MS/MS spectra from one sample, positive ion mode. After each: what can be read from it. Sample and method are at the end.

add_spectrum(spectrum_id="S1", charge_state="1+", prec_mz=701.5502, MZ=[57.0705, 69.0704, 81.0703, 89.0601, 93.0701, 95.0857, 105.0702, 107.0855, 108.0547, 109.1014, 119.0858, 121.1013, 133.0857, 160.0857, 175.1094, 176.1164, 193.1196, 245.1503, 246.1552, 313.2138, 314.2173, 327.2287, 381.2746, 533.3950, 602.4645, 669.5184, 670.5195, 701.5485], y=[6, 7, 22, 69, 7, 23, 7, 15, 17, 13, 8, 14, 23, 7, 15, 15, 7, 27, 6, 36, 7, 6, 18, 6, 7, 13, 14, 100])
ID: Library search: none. No formula scored well. Small ions: 119.0858 C9H11+, 109.1014 C8H13+, 107.0855 C8H11+, 105.0702 C8H9+, 95.0857 C7H11+, 93.0701 C7H9+, 89.0601 C4H9O2+, 81.0703 C6H9+. Eluted at 523 s.

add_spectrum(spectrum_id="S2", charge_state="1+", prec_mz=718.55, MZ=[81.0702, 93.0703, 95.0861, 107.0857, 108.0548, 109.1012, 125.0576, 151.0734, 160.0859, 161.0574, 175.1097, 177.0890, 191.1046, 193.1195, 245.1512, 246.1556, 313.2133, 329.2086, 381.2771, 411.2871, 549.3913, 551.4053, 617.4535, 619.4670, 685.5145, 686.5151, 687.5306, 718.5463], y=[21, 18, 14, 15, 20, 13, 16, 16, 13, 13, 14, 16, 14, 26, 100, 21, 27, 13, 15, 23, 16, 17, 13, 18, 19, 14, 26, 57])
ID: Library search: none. No formula scored well. Small ions: 109.1012 C8H13+, 107.0857 C8H11+, 95.0861 C7H11+, 93.0703 C7H9+, 81.0702 C6H9+. Eluted at 524 s.

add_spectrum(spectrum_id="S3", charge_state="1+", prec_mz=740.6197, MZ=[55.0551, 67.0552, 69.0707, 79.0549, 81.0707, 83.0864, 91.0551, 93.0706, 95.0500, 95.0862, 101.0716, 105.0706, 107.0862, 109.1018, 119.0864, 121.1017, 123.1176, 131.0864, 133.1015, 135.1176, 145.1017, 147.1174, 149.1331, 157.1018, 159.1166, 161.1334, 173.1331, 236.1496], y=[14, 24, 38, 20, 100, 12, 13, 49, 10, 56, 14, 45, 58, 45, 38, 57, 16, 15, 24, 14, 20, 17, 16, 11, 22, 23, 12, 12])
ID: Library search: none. No formula scored well. Small ions: 173.1331 C13H17+, 159.1166 C12H15+, 147.1174 C11H15+, 145.1017 C11H13+. Eluted at 525 s.

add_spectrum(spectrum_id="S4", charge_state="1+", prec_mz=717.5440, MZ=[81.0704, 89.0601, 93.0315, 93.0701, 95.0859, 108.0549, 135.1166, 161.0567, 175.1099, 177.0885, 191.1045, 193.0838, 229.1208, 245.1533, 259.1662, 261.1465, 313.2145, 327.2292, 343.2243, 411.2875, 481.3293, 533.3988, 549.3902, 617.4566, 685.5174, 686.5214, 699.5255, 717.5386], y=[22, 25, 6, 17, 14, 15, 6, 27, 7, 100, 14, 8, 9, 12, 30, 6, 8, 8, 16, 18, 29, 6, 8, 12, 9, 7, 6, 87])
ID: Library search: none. No formula scored well. Small ions: 95.0859 C7H11+, 93.0701 C7H9+, 89.0601 C4H9O2+. Eluted at 528 s.

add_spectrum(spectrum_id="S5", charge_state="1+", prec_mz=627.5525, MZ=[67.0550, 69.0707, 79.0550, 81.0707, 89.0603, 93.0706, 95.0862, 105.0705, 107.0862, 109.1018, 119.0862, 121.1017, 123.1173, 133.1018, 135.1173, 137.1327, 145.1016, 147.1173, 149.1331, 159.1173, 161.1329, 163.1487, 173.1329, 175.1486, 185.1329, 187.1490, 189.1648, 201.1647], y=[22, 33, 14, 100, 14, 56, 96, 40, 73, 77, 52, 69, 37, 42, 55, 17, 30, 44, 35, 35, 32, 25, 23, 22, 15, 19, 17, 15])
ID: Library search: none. No formula scored well. Small ions: 173.1329 C13H17+, 161.1329 C12H17+, 159.1173 C12H15+, 147.1173 C11H15+, 145.1016 C11H13+, 137.1327 C10H17+, 123.1173 C9H15+. Eluted at 525 s.

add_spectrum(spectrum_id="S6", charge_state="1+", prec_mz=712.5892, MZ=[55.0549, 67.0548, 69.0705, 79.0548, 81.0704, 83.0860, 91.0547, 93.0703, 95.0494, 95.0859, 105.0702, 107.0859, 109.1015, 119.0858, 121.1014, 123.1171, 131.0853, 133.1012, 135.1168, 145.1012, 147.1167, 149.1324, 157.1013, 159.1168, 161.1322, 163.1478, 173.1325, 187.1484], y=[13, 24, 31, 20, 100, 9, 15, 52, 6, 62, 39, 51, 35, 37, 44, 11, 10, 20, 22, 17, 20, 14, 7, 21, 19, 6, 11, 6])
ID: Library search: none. No formula scored well. Small ions: 173.1325 C13H17+, 163.1478 C12H19+, 161.1322 C12H17+, 159.1168 C12H15+, 157.1013 C12H13+, 149.1324 C11H17+, 147.1167 C11H15+, 145.1012 C11H13+, 131.0853 C10H11+, 123.1171 C9H15+, 119.0858 C9H11+, 109.1015 C8H13+, 107.0859 C8H11+, 105.0702 C8H9+, 95.0859 C7H11+, 95.0494 C6H7O+, 93.0703 C7H9+, 91.0547 C7H7+, 83.0860 C6H11+, 81.0704 C6H9+. Eluted at 525 s.

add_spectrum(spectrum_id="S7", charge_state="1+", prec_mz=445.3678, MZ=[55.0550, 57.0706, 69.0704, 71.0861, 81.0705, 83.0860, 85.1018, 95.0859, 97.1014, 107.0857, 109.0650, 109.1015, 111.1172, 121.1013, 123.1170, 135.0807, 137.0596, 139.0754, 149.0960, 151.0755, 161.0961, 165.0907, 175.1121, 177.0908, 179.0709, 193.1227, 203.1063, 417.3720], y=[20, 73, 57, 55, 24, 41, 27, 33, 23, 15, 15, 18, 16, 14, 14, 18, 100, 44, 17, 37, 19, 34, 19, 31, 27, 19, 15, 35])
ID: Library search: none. No formula scored well. Small ions: 151.0755 C9H11O2+, 149.0960 C10H13O+, 139.0754 C8H11O2+, 135.0807 C9H11O+, 123.1170 C9H15+, 111.1172 C8H15+, 109.1015 C8H13+, 109.0650 C7H9O+, 107.0857 C8H11+, 97.1014 C7H13+, 95.0859 C7H11+, 83.0860 C6H11+. Eluted at 528 s.

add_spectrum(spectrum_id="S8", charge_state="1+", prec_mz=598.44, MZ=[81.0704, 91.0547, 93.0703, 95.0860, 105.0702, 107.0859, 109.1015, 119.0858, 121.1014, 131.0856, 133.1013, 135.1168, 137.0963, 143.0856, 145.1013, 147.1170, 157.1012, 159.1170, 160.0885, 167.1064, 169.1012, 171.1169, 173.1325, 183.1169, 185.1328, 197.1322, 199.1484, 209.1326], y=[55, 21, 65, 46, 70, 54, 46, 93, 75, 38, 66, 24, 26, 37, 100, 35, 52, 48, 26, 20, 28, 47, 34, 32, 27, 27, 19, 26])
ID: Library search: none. No formula scored well. Small ions: 173.1325 C13H17+, 171.1169 C13H15+, 169.1012 C13H13+, 159.1170 C12H15+, 157.1012 C12H13+, 147.1170 C11H15+, 145.1013 C11H13+, 143.0856 C11H11+, 137.0963 C9H13O+, 131.0856 C10H11+, 119.0858 C9H11+, 109.1015 C8H13+, 107.0859 C8H11+, 105.0702 C8H9+, 95.0860 C7H11+, 93.0703 C7H9+, 91.0547 C7H7+. Eluted at 527 s.

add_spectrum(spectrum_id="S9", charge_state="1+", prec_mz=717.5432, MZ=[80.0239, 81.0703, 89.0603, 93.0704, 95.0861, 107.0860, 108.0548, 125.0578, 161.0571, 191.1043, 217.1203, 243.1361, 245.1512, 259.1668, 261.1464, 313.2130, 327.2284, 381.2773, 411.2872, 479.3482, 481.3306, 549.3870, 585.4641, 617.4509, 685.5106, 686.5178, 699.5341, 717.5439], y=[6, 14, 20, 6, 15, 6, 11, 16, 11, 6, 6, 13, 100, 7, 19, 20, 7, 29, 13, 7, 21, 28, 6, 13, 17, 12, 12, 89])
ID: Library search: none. No formula scored well. Small ions: 107.0860 C8H11+, 93.0704 C7H9+, 81.0703 C6H9+, 80.0239 C3H2N3+. Eluted at 524 s.

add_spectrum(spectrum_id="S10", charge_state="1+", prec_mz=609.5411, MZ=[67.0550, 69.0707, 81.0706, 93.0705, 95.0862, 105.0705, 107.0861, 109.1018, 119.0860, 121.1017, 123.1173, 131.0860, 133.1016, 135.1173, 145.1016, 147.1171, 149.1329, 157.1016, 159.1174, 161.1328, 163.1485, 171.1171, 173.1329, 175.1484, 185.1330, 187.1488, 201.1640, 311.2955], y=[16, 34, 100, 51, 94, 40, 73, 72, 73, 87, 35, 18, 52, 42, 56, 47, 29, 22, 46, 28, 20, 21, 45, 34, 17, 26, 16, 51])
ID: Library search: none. No formula scored well. Small ions: 173.1329 C13H17+, 171.1171 C13H15+, 163.1485 C12H19+, 161.1328 C12H17+, 159.1174 C12H15+, 157.1016 C12H13+, 149.1329 C11H17+, 147.1171 C11H15+, 145.1016 C11H13+, 131.0860 C10H11+, 123.1173 C9H15+, 119.0860 C9H11+. Eluted at 526 s.

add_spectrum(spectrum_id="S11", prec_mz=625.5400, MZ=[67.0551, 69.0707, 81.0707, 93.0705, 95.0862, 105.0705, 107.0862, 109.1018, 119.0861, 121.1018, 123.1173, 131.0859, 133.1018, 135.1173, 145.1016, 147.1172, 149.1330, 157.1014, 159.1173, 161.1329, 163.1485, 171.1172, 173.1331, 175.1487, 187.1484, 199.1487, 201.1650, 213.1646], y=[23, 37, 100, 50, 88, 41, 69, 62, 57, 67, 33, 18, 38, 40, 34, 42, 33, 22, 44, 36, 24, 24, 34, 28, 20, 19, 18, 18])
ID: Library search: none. No formula scored well. Small ions: 171.1172 C13H15+, 163.1485 C12H19+, 161.1329 C12H17+, 159.1173 C12H15+, 157.1014 C12H13+, 149.1330 C11H17+, 147.1172 C11H15+, 145.1016 C11H13+, 131.0859 C10H11+, 123.1173 C9H15+. Eluted at 525 s.

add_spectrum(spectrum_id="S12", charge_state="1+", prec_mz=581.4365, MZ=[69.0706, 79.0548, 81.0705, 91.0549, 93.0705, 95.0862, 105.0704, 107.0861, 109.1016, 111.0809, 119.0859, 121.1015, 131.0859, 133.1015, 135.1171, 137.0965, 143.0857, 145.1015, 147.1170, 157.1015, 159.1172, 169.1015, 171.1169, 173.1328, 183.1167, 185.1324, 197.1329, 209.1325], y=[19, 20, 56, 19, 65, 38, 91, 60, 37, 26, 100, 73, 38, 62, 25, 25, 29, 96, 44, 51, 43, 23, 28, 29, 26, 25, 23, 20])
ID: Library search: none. No formula scored well. Small ions: 173.1328 C13H17+, 171.1169 C13H15+, 169.1015 C13H13+, 159.1172 C12H15+, 157.1015 C12H13+, 147.1170 C11H15+, 145.1015 C11H13+, 143.0857 C11H11+, 137.0965 C9H13O+, 131.0859 C10H11+, 119.0859 C9H11+, 111.0809 C7H11O+, 109.1016 C8H13+, 107.0861 C8H11+, 105.0704 C8H9+. Eluted at 526 s.

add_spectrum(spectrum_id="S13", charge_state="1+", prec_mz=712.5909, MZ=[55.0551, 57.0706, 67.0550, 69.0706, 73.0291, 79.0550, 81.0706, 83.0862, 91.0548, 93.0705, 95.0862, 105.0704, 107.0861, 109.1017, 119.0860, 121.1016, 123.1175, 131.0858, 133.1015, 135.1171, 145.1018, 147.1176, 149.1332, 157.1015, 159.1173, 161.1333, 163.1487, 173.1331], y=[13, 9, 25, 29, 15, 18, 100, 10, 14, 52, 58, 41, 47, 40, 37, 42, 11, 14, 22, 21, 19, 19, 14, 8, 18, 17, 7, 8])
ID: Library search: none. No formula scored well. Small ions: 173.1331 C13H17+, 163.1487 C12H19+, 159.1173 C12H15+, 157.1015 C12H13+, 131.0858 C10H11+, 119.0860 C9H11+, 109.1017 C8H13+, 105.0704 C8H9+. Eluted at 526 s.

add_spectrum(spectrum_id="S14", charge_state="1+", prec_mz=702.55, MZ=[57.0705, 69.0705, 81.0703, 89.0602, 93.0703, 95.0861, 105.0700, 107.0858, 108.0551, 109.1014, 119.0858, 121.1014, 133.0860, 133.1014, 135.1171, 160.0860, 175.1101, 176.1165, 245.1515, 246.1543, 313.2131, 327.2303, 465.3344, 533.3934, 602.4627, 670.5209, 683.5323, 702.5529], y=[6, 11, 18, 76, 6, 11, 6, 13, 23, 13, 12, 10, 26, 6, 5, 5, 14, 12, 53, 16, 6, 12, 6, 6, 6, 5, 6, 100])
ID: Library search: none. No formula scored well. Small ions: 119.0858 C9H11+, 109.1014 C8H13+, 107.0858 C8H11+, 105.0700 C8H9+, 95.0861 C7H11+, 93.0703 C7H9+, 81.0703 C6H9+. Eluted at 527 s.

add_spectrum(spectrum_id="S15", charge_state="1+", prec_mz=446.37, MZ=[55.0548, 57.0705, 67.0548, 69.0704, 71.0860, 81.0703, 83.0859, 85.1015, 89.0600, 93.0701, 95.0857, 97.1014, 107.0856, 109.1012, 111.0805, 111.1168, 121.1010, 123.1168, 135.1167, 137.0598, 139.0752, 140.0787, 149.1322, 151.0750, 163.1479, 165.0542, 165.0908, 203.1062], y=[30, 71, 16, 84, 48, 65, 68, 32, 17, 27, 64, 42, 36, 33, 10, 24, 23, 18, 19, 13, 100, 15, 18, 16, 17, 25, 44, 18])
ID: Best ion formula, uncertain: C29H49O3+. What was isolated is the M+1 isotope of that ion. Eluted at 522 s.

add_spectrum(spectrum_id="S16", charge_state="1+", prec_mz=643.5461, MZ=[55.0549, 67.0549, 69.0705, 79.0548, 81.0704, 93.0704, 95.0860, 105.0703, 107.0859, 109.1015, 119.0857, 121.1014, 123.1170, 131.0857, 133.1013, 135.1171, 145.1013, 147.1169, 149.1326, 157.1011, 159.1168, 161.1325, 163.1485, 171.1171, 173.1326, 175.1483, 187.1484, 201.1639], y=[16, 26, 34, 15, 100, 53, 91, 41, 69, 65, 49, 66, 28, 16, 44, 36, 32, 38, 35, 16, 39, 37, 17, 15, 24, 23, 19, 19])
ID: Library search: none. No formula scored well. Small ions: 173.1326 C13H17+, 171.1171 C13H15+, 163.1485 C12H19+, 161.1325 C12H17+, 159.1168 C12H15+, 157.1011 C12H13+, 149.1326 C11H17+, 147.1169 C11H15+, 145.1013 C11H13+, 131.0857 C10H11+, 123.1170 C9H15+, 119.0857 C9H11+, 109.1015 C8H13+, 107.0859 C8H11+, 105.0703 C8H9+, 95.0860 C7H11+, 93.0704 C7H9+. Eluted at 527 s.

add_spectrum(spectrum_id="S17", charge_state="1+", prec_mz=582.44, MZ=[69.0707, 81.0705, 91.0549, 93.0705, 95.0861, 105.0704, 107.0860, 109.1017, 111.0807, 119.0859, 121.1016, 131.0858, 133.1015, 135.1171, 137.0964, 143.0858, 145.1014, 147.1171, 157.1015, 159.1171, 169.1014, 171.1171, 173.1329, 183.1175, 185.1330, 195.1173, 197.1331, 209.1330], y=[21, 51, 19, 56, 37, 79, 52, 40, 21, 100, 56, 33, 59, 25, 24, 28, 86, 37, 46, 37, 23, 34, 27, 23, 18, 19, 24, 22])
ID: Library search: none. No formula scored well. Small ions: 173.1329 C13H17+, 171.1171 C13H15+, 169.1014 C13H13+, 159.1171 C12H15+, 157.1015 C12H13+, 147.1171 C11H15+, 145.1014 C11H13+, 143.0858 C11H11+, 137.0964 C9H13O+, 131.0858 C10H11+, 119.0859 C9H11+, 111.0807 C7H11O+, 109.1017 C8H13+, 107.0860 C8H11+, 105.0704 C8H9+. Eluted at 526 s.

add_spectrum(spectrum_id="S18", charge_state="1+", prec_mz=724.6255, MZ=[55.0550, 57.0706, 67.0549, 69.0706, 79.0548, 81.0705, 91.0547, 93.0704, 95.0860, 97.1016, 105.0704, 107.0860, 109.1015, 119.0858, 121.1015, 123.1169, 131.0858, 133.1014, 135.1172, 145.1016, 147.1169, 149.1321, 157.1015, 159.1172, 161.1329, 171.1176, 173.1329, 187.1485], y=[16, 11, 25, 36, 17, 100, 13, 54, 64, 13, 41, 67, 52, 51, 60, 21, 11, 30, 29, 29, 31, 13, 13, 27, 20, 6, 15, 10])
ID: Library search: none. No formula scored well. Small ions: 173.1329 C13H17+, 161.1329 C12H17+, 159.1172 C12H15+, 157.1015 C12H13+, 147.1169 C11H15+, 145.1016 C11H13+, 131.0858 C10H11+, 123.1169 C9H15+, 119.0858 C9H11+, 109.1015 C8H13+, 107.0860 C8H11+, 97.1016 C7H13+, 95.0860 C7H11+, 93.0704 C7H9+, 91.0547 C7H7+. Eluted at 527 s.

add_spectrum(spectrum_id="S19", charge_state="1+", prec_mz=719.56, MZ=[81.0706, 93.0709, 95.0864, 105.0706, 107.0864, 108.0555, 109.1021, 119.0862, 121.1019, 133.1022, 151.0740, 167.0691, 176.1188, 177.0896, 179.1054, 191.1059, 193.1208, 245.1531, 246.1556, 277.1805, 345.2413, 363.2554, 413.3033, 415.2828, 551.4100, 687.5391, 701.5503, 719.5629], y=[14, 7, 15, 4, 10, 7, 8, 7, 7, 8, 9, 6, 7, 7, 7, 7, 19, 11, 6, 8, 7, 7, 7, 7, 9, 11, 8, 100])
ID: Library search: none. No formula scored well. Small ions: 108.0555 C5H6N3+. Eluted at 525 s.

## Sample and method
Species: Euphorbiaceae
Mass spectrometer: Q-Exactive Plus
Preparation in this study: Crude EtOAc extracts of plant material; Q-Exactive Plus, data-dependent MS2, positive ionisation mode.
Extract: ethyl acetate
Method: Q-Exactive Plus, ddMS2, positive mode
Setting: New Caledonia
Material: plant crude extract
Data set: New Caledonian Euphorbiaceae part1
Accession: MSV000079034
